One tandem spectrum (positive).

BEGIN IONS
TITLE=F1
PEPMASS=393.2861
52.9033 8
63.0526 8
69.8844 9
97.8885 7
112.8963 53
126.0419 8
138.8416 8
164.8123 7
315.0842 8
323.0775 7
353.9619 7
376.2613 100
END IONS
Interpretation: Tentatively CC(C)(C)C(=O)Nc1cc(NC(=O)C(C)(C)C)cc(NC(=O)C(C)(C)C)c1 (C21H33N3O3, [M+NH4]+). Likely class: Benzene and substituted derivatives. This scan alone may not settle the call. Observed at 21.3 min. Collision energy 35.
Candidates for C21H33N3O3 [M+NH4]+, with the chance of each: CC(C)(C)C(=O)Nc1cc(NC(=O)C(C)(C)C)cc(NC(=O)C(C)(C)C)c1: 56% | something else: 44%
Peaks: 376.2613 C21H34N3O3+ (loss of NH3)

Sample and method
Organism or sample type: Vibrio cholerae
Acquired on: Thermo Fusion Orbitrap
Study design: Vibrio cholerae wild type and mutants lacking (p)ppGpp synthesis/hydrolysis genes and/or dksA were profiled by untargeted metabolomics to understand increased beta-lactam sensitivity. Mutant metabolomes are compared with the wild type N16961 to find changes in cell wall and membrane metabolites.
Strain: N16961 background
Material: bacterial cells
Method: hilic pos
Sample: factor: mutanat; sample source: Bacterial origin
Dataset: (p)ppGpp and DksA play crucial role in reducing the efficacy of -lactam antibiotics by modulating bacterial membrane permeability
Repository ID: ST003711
